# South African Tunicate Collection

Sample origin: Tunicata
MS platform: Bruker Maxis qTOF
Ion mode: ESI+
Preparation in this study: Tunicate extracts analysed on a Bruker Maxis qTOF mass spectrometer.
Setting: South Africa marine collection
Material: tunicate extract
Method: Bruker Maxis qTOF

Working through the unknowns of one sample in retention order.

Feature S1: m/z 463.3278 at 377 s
**Very strong (over 70%)** 184.0746
**Strong (30 to 70%)** 463.3310 [C23H48N2O5P+ (precursor)]
**Medium (10 to 30%)** 333.1688, 185.0768, 124.9991
**Weak (up to 10%)** 461.2801, 445.3208 [C23H46N2O4P+ (loss of H2O)], 444.0155, 346.2974, 337.0986, 304.2859, 287.1618, 280.2665, 237.0090, 195.2313, 157.0897, 147.0984, 104.1123
Interpretation: Probably SM 18:0;O2, C23H49N2O6P, as [M+H-H2O]+. A better scan would help confirm this. Estimated probability 0.74.

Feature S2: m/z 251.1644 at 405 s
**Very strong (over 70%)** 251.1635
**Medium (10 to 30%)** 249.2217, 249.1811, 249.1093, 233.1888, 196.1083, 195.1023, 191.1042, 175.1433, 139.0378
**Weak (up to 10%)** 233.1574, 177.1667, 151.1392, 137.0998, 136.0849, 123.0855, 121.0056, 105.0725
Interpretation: Ion formula probably C15H23O3+.

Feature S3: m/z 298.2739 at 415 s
**Very strong (over 70%)** 280.2655 [C18H34NO+ (loss of H2O)]
**Medium (10 to 30%)** 293.1501, 282.2810, 281.2672, 257.2507
**Weak (up to 10%)** 296.2519, 275.1585, 263.2376 [C18H31O+ (loss of H2O + NH3)], 260.1918, 259.1405, 258.1331, 250.2570, 185.9765, 180.1029, 159.0825, 159.0198, 135.1201, 95.0889
Interpretation: Ion C18H36NO2+, likely [M+H]+ of C18H35NO2; structure open. Estimated probability 0.72.

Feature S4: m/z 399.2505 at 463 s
**Very strong (over 70%)** 299.1623 [C12H28O6P+]
**Strong (30 to 70%)** 399.2503 [C18H40O7P+ (precursor)], 199.0741 [C6H16O5P+]
**Medium (10 to 30%)** 300.1662, 243.1074, 200.0770, 143.0104 [C2H8O5P+]
**Weak (up to 10%)** 397.6895, 361.1576, 333.2404, 301.1467, 300.1976, 285.1906, 283.1154, 281.1512 [C12H26O5P+], 218.1038, 176.8798, 129.0720
Interpretation: Tentatively Tri(butoxyethyl)phosphate, CCCCOCCOP(=O)(OCCOCCCC)OCCOCCCC or a related isomer (C18H39O7P, [M+H]+). Class: Organic phosphoric acids and derivatives. Estimated probability 0.58.
Chance of each structure for C18H39O7P [M+H]+: Tri(butoxyethyl)phosphate, CCCCOC(C)OP(=O)(OC(C)OCCCC)OC(C)OCCCC 0.39 | tris[1-(2-methylpropoxy)ethyl] phosphate, CC(C)COC(C)OP(=O)(OC(C)OCC(C)C)OC(C)OCC(C)C 0.04 | something else 0.57

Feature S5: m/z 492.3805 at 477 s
**Very strong (over 70%)** 492.3812 [C26H55NO5P+ (precursor)]
**Strong (30 to 70%)** 168.0794 [C5H15NO3P+]
**Medium (10 to 30%)** 301.1432, 283.2247, 209.1908 [C14H25O+], 150.0691
**Weak (up to 10%)** 489.2244, 475.3853, 474.3750 [C26H53NO4P+ (loss of H2O)], 432.2850, 284.2286, 283.1674 [C12H28O5P+], 210.1902, 193.0821, 184.0733 [C5H15NO4P+], 173.0837, 169.0854, 151.0726
Interpretation: Ion formula probably C26H55NO5P+. Estimated probability 0.64.
Chance of each structure for C26H54NO5P [M+H]+: CCCCCCCCCCCCCCCCCC(COP(=O)(O)CCCN(C)C)OC(C)=O 0.18 | CCCCCCCCCCCCCCCCCCC(COP(O)OCCCCNC)OC=O 0.04 | something else 0.78

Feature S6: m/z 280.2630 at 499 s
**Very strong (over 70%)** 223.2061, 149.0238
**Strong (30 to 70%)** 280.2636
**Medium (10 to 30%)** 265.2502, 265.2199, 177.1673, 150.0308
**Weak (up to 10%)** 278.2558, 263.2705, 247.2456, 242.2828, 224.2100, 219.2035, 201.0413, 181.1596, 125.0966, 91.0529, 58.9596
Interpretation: Ion formula probably C18H34NO+.

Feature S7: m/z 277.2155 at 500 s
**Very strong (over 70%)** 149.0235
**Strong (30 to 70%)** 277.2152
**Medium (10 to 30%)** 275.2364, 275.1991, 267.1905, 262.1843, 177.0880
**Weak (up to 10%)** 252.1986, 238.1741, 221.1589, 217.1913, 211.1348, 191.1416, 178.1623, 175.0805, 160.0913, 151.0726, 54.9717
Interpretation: Ion formula probably C18H29O2+. Some main peaks are unassigned, so the spectrum may be mixed.

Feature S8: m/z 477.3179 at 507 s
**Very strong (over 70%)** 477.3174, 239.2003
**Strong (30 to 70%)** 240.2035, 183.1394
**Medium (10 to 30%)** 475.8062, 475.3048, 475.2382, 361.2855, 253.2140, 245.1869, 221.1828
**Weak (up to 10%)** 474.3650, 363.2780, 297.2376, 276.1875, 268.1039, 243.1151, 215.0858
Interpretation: Unknown.
